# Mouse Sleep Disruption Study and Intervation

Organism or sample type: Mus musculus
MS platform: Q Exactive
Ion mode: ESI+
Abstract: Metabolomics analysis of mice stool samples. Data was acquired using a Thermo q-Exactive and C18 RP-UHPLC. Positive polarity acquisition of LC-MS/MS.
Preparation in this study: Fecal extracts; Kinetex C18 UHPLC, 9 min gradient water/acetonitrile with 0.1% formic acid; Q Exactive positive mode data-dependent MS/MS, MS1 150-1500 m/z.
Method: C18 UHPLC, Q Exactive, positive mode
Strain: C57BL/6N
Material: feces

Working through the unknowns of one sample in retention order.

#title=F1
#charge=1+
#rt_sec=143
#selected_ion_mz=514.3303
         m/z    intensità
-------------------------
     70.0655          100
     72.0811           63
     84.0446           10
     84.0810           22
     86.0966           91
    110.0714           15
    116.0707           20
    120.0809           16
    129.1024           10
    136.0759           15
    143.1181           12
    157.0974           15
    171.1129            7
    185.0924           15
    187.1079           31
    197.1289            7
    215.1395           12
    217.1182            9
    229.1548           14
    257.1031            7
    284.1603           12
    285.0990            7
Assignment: Low-mass fragments fit 157.0974 C7H13N2O2+, 143.1181 C7H15N2O+, 136.0759 C8H10NO+, 116.0707 C5H10NO2+, 86.0966 C5H12N+, 84.0810 C5H10N+, 84.0446 C4H6NO+, 72.0811 C4H10N+, 70.0655 C4H8N+. Possible markers: 86.0966 (leucine or isoleucine immonium), 84.0810 (lysine or pipecolate immonium), 70.0655 (proline immonium).

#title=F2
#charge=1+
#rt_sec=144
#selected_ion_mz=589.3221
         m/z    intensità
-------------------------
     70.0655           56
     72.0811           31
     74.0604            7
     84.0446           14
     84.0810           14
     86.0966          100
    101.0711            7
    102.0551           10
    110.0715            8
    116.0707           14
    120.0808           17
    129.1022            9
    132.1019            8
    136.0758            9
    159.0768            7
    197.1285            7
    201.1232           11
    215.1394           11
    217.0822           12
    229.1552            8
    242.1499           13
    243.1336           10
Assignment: Low-mass fragments fit 159.0768 C6H11N2O3+, 116.0707 C5H10NO2+, 102.0551 C4H8NO2+, 101.0711 C4H9N2O+, 86.0966 C5H12N+, 84.0810 C5H10N+, 84.0446 C4H6NO+, 74.0604 C3H8NO+, 72.0811 C4H10N+, 70.0655 C4H8N+. Possible markers: 86.0966 (leucine or isoleucine immonium), 70.0655 (proline immonium).

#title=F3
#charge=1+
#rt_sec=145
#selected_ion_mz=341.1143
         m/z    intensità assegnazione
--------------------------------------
     70.0655          100     C4H8N+
     72.0811           21    C4H10N+
     84.0809           13    C5H10N+
     86.0966           44
    110.0714            4
    116.0707           10  C5H10NO2+
    120.0809            7
    132.1020            6
    143.1181            5
    146.0602           15    C9H8NO+
    154.0500            7   C7H8NO3+
    169.1337            4
    182.0496            8
    183.1494           28
    187.1079           15
    188.0707           26 C11H10NO2+
    197.1286            4
    208.0291           10
    211.1443           15
    229.1550            8
    245.1861            4
    284.1605            4
Assignment: Tentative composition C18H17N2O5+.

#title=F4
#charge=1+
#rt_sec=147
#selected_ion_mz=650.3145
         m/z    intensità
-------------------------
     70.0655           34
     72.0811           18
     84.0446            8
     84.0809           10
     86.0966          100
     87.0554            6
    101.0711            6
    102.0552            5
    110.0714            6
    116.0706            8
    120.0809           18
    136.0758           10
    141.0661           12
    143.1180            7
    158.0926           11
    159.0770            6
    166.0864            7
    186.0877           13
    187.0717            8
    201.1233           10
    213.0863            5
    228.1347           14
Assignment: Low-mass fragments fit 141.0661 C6H9N2O2+, 116.0706 C5H10NO2+, 102.0552 C4H8NO2+, 101.0711 C4H9N2O+, 87.0554 C3H7N2O+, 86.0966 C5H12N+, 84.0809 C5H10N+, 84.0446 C4H6NO+, 72.0811 C4H10N+, 70.0655 C4H8N+. Possible markers: 86.0966 (leucine or isoleucine immonium), 70.0655 (proline immonium). Formula candidates: C28H48N3O14+, score 0.15.

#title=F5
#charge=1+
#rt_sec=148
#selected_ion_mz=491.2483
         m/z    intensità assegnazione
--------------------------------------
     70.0655          100     C4H8N+
     72.0811           40    C4H10N+
     84.0447            8    C4H6NO+
     84.0810           19    C5H10N+
     86.0966           99    C5H12N+
    102.0551            8   C4H8NO2+
    104.0529           12
    110.0714           12    C5H8N3+
    116.0707           23  C5H10NO2+
    120.0809           41
    129.1026            8  C6H13N2O+
    132.1022           10  C6H14NO2+
    136.0759           28   C8H10NO+
    159.0918           11  C10H11N2+
    197.1290            7 C10H17N2O2+
    201.1236           18 C9H17N2O3+
    203.1213           11
    215.1395           14 C10H19N2O3+
    229.1199           11
    229.1549           36 C11H21N2O3+
    243.1341           12 C11H19N2O4+
    263.1401           18 C14H19N2O3+
Assignment: Likely formula C24H34N4O7 ([M+H]+, ion C24H35N4O7+).
Chance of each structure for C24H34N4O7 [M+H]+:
  CCC(C)C(NC(=O)C(N)CC(=O)O)C(=O)N1CCCC1C(=O)NC(Cc1ccccc1)C(=O)O 0.07
  CC(C)CC(N)C(=O)NC(CC(=O)O)C(=O)N1CCCC1C(=O)NC(Cc1ccccc1)C(=O)O (in silico) 0.03
  none of these 0.90

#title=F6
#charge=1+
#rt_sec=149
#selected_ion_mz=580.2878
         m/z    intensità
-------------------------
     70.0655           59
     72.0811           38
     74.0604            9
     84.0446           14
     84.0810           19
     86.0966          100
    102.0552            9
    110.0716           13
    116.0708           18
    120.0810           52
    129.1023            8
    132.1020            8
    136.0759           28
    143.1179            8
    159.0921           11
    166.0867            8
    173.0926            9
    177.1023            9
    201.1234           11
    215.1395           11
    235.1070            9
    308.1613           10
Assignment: Low-mass fragments fit 159.0921 C10H11N2+, 136.0759 C8H10NO+, 116.0708 C5H10NO2+, 102.0552 C4H8NO2+, 86.0966 C5H12N+, 84.0810 C5H10N+, 84.0446 C4H6NO+, 74.0604 C3H8NO+, 72.0811 C4H10N+, 70.0655 C4H8N+. Possible markers: 136.0759 (tyrosine immonium), 86.0966 (leucine or isoleucine immonium), 84.0810 (lysine or pipecolate immonium).

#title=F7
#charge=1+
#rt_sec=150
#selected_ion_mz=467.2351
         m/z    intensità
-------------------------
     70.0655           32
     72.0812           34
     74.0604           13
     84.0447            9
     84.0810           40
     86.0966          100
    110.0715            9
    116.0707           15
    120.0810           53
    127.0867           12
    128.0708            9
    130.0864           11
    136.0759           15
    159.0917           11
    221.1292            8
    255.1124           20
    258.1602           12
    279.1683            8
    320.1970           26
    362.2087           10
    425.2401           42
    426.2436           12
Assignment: Low-mass fragments fit 159.0917 C10H11N2+, 136.0759 C8H10NO+, 128.0708 C6H10NO2+, 127.0867 C6H11N2O+, 116.0707 C5H10NO2+, 86.0966 C5H12N+, 84.0810 C5H10N+, 84.0447 C4H6NO+, 74.0604 C3H8NO+, 72.0812 C4H10N+, 70.0655 C4H8N+. Possible markers: 136.0759 (tyrosine immonium), 86.0966 (leucine or isoleucine immonium), 84.0810 (lysine or pipecolate immonium).

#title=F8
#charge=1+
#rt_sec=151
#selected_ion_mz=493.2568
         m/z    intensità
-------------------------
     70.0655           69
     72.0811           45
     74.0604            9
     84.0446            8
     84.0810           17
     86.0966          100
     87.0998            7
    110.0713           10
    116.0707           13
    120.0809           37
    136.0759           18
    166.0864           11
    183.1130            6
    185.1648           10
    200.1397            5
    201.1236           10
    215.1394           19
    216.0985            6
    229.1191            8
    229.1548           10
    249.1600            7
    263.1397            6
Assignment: Tentative composition C24H35N4O7+. The selected precursor is its M+2 isotope peak.

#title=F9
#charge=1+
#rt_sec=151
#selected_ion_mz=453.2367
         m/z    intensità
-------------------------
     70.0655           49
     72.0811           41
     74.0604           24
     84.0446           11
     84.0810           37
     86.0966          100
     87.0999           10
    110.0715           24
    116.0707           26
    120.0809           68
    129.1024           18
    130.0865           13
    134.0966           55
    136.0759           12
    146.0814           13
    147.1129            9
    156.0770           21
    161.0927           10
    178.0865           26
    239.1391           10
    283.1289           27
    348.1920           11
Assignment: Low-mass fragments fit 147.1129 C6H15N2O2+, 146.0814 C6H12NO3+, 136.0759 C8H10NO+, 134.0966 C9H12N+, 129.1024 C6H13N2O+, 116.0707 C5H10NO2+, 86.0966 C5H12N+, 84.0810 C5H10N+, 84.0446 C4H6NO+, 74.0604 C3H8NO+, 72.0811 C4H10N+, 70.0655 C4H8N+. Possible markers: 86.0966 (leucine or isoleucine immonium), 84.0810 (lysine or pipecolate immonium), 70.0655 (proline immonium).

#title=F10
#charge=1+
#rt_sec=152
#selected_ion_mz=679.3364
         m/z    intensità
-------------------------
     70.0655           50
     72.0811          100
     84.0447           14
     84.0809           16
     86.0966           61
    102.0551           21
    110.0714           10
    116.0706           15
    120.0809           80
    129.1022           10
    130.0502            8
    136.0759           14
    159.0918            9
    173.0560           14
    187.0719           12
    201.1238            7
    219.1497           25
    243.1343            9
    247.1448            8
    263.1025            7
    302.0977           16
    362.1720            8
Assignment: Low-mass fragments fit 173.0560 C6H9N2O4+, 159.0918 C10H11N2+, 136.0759 C8H10NO+, 130.0502 C5H8NO3+, 116.0706 C5H10NO2+, 102.0551 C4H8NO2+, 86.0966 C5H12N+, 84.0809 C5H10N+, 84.0447 C4H6NO+, 72.0811 C4H10N+, 70.0655 C4H8N+. Possible markers: 86.0966 (leucine or isoleucine immonium), 84.0809 (lysine or pipecolate immonium), 70.0655 (proline immonium).

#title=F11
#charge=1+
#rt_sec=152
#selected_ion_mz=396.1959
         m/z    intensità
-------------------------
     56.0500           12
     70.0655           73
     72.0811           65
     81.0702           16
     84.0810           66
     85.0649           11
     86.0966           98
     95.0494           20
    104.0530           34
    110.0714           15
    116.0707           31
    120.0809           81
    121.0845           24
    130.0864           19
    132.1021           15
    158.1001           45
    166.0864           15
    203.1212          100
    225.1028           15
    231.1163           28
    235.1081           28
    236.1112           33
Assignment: Low-mass fragments fit 132.1021 C6H14NO2+, 116.0707 C5H10NO2+, 95.0494 C6H7O+, 86.0966 C5H12N+, 85.0649 C5H9O+, 84.0810 C5H10N+, 81.0702 C6H9+, 72.0811 C4H10N+, 70.0655 C4H8N+, 56.0500 C3H6N+. Possible markers: 86.0966 (leucine or isoleucine immonium), 84.0810 (lysine or pipecolate immonium), 70.0655 (proline immonium). Formula candidates: C19H30N3O4S+, score 0.11.

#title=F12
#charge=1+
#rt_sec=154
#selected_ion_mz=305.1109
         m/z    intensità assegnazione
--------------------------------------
     69.0703            4      C5H9+
     70.0655           15     C4H8N+
     72.0810           10    C4H10N+
     81.0702            5      C6H9+
     84.0810           25    C5H10N+
     86.0966           20    C5H12N+
    110.0713            4
    116.0706            6  C5H10NO2+
    120.0808            9
    123.0442           14    C7H7O2+
    123.0554            5   C6H7N2O+
    126.0914            5   C7H12NO+
    163.0755           11  C10H11O2+
    177.0904            6  C11H13O2+
    180.1020           18 C10H14NO2+
    181.1059            4
    243.1497            4
    259.1442            6
    260.1748            4
    261.1212           41 C12H18N2NaO3+
    262.1251            6
    305.1110          100 C13H18N2NaO5+ (precursor)
Assignment: Tentative composition C13H18N2NaO5+.

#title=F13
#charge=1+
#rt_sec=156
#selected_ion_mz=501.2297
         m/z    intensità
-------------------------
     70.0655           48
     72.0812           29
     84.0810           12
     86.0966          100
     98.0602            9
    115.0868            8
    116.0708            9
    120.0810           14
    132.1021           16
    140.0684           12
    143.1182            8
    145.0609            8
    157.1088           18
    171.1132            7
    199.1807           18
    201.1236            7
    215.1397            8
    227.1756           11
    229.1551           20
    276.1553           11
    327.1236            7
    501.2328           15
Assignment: Low-mass fragments fit 145.0609 C5H9N2O3+, 143.1182 C7H15N2O+, 132.1021 C6H14NO2+, 116.0708 C5H10NO2+, 115.0868 C5H11N2O+, 98.0602 C5H8NO+, 86.0966 C5H12N+, 84.0810 C5H10N+, 72.0812 C4H10N+, 70.0655 C4H8N+. Possible markers: 86.0966 (leucine or isoleucine immonium), 70.0655 (proline immonium).

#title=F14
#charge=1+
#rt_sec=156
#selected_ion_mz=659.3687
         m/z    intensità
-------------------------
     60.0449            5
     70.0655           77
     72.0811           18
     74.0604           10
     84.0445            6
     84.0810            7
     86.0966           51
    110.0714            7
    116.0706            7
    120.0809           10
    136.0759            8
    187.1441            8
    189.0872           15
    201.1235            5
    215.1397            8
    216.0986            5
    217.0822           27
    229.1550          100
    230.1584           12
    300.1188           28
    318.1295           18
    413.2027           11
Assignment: Low-mass fragments fit 136.0759 C8H10NO+, 116.0706 C5H10NO2+, 86.0966 C5H12N+, 84.0810 C5H10N+, 84.0445 C4H6NO+, 74.0604 C3H8NO+, 72.0811 C4H10N+, 70.0655 C4H8N+. Possible markers: 86.0966 (leucine or isoleucine immonium), 70.0655 (proline immonium).

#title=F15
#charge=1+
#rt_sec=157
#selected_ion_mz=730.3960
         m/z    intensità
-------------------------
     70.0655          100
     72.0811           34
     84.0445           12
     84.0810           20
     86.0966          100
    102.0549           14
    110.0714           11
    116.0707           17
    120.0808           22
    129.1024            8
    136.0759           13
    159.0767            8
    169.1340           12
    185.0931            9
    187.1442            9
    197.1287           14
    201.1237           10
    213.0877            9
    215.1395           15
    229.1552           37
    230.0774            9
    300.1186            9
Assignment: Low-mass fragments fit 169.1340 C9H17N2O+, 159.0767 C6H11N2O3+, 136.0759 C8H10NO+, 129.1024 C6H13N2O+, 116.0707 C5H10NO2+, 102.0549 C4H8NO2+, 86.0966 C5H12N+, 84.0810 C5H10N+, 84.0445 C4H6NO+, 72.0811 C4H10N+, 70.0655 C4H8N+. Possible markers: 86.0966 (leucine or isoleucine immonium), 84.0810 (lysine or pipecolate immonium), 70.0655 (proline immonium).

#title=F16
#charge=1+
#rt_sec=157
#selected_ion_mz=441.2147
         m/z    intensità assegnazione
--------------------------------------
     70.0655           50     C4H8N+
     72.0811           13    C4H10N+
     84.0809            6    C5H10N+
     86.0966           34    C5H12N+
     98.0602            4
    116.0707            7  C5H10NO2+
    120.0809          100
    121.0843            7
    165.1024           26  C9H13N2O+
    166.0864           11  C9H12NO2+
    169.1336            7  C9H17N2O+
    183.1493            6 C10H19N2O+
    185.1650           10 C10H21N2O+
    197.1286            7 C10H17N2O2+
    213.1598            7 C11H21N2O2+
    229.1549           48 C11H21N2O3+
    230.1580            5
    231.1130            6 C13H15N2O2+
    242.0814            4 C14H12NO3+
    259.1077            7 C14H15N2O3+
    276.1341           20 C14H18N3O3+
    441.2121            7 C23H29N4O5+ (precursor)
Assignment: Likely Phe-Gln-Phe, NC(=O)CCC(NC(=O)C(N)Cc1ccccc1)C(=O)NC(Cc1ccccc1)C(=O)O or a close isomer (C23H28N4O5, [M+H]+).
Chance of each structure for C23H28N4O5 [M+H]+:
  Phe-Gln-Phe, NC(=O)CCC(NC(=O)C(N)Cc1ccccc1)C(=O)NC(Cc1ccccc1)C(=O)O 0.74
  none of these 0.26

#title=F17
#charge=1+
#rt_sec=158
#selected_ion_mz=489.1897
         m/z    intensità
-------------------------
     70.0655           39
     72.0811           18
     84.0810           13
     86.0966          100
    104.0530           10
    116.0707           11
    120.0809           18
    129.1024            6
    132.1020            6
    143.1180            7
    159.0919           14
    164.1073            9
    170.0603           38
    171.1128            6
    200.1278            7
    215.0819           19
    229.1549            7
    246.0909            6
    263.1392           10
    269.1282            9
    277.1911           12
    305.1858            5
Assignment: Low-mass fragments fit 164.1073 C10H14NO+, 159.0919 C10H11N2+, 116.0707 C5H10NO2+, 86.0966 C5H12N+, 84.0810 C5H10N+, 72.0811 C4H10N+, 70.0655 C4H8N+. Possible markers: 86.0966 (leucine or isoleucine immonium), 70.0655 (proline immonium). Formula candidates: C21H33N2O9S+, score 0.30.

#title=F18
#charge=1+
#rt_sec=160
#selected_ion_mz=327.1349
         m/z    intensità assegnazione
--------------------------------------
     70.0655           18     C4H8N+
     72.0811           13    C4H10N+
     84.0810           67    C5H10N+
     86.0966           18    C5H12N+
     89.0598            7
    120.0809            7
    128.0707           13  C6H10NO2+
    134.0967            8    C9H12N+
    148.0393            8   C8H6NO2+
    191.0704           11  C11H11O3+
    198.0551            8  C12H8NO2+
    212.0709           14 C13H10NO2+
    236.1071           24  C16H14NO+
    252.1021           19 C16H14NO2+
    263.1179           14 C17H15N2O+
    264.1017          100 C17H14NO2+
    265.1056           18
    281.1281           91 C17H17N2O2+
    282.1326           19
    291.1952           10
    311.1279            6
    327.1335           37 C18H19N2O4+ (precursor)
Assignment: Likely formula C18H18N2O4 ([M+H]+, ion C18H19N2O4+).
Chance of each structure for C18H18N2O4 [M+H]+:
  NC(CCCCN1C(=O)c2cccc3cccc(c23)C1=O)C(=O)O (in silico) 0.18
  none of these 0.82

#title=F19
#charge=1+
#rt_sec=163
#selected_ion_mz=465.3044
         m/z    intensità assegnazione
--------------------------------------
     70.0655           53     C4H8N+
     72.0811          100    C4H10N+
     84.0810           20    C5H10N+
     86.0966           83    C5H12N+
    110.0714           28    C5H8N3+
    116.0706           14  C5H10NO2+
    120.0809           82
    132.1021           13  C6H14NO2+
    134.0965           11    C9H12N+
    136.0759           12   C8H10NO+
    156.0770           23 C6H10N3O2+
    159.0924           12  C10H11N2+
    159.1129           23 C7H15N2O2+
    187.1079           13 C8H15N2O3+
    217.0976           11 C12H13N2O2+
    231.1708           11 C11H23N2O3+
    251.1391           74 C13H19N2O3+
    252.1418           12
    279.1704           13 C15H23N2O3+
    352.2215           16
    448.2825           12
    465.3063           35 C22H42N4NaO5+ (precursor)
Assignment: Tentative composition C22H42N4NaO5+. This ion alone may not settle the call.

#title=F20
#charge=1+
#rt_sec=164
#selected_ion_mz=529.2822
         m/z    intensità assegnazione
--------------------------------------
     70.0655           72     C4H8N+
     72.0811           29    C4H10N+
     84.0810           13    C5H10N+
     86.0966          100    C5H12N+
    110.0716            7    C5H8N3+
    116.0707           15  C5H10NO2+
    120.0809           23
    129.1025            7  C6H13N2O+
    130.0652           13     C9H8N+
    136.0758           11   C8H10NO+
    155.0816            8 C7H11N2O2+
    159.0919           11  C10H11N2+
    173.1287            7 C8H17N2O2+
    199.1805            6 C11H23N2O+
    201.1232            8 C9H17N2O3+
    215.1393            9 C10H19N2O3+
    229.1548           31 C11H21N2O3+
    247.1108           11
    268.1271            7
    273.1346           10
    301.1290           10 C7H21N6O5S+
    414.2139            6 C21H28N5O4+
Assignment: Likely formula C23H40N6O6S ([M+H]+, ion C23H41N6O6S+).
Chance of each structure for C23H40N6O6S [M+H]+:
  CSCCC(NC(=O)C1CCCN1C(=O)C(CCCCN)NC(=O)CNC(=O)C1CCCN1)C(=O)O (in silico) 0.17
  none of these 0.83

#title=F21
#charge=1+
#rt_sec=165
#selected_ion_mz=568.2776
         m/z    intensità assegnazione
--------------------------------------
     70.0655           55     C4H8N+
     72.0811           26    C4H10N+
     84.0446            6    C4H6NO+
     84.0809           14    C5H10N+
     86.0966          100    C5H12N+
    110.0711            7    C5H8N3+
    115.0504           12  C4H7N2O2+
    116.0706           10  C5H10NO2+
    120.0809           16
    130.0651            6     C9H8N+
    132.0809           14    C9H10N+
    136.0758            8   C8H10NO+
    159.0919            9  C10H11N2+
    169.0970            6 C8H13N2O2+
    187.0867           23 C11H11N2O+
    215.1391           15 C10H19N2O3+
    229.1547            9 C11H21N2O3+
    242.1506            6 C11H20N3O3+
    246.1239           28 C13H16N3O2+
    274.1183           45 C14H16N3O3+
    275.1223            8
    295.1646           15 C15H23N2O4+
Assignment: Tentative composition C29H38N5O7+.

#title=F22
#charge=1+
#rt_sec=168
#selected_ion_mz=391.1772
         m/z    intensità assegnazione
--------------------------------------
     57.0704            4
     70.0655            5     C4H8N+
     71.0858            5     C5H11+
     84.0809            3
     86.0966          100    C5H12N+
    120.0809           37
    130.0652            6     C9H8N+
    132.0808            4
    137.0598           10    C8H9O2+
    149.0235           31    C8H5O3+
    159.0919           16  C10H11N2+
    166.0863            4  C9H12NO2+
    167.0340            3
    170.0602            6   C11H8NO+
    175.0756            4  C11H11O2+
    199.1806           27
    227.1757           11
    233.0811            9   C14H9N4+
    233.1651           19
    245.0922            9 C13H13N2O3+
    261.1596            7
    279.1701           11
Assignment: [M+H]+ of C22H22N4O3; a weak lead is H-trp-trp-oh, NC(Cc1c[nH]c2ccccc12)C(=O)NC(Cc1c[nH]c2ccccc12)C(=O)O or something close to it.
Chance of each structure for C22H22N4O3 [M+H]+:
  H-trp-trp-oh, NC(Cc1c[nH]c2ccccc12)C(=O)NC(Cc1c[nH]c2ccccc12)C(=O)O 0.58
  none of these 0.42
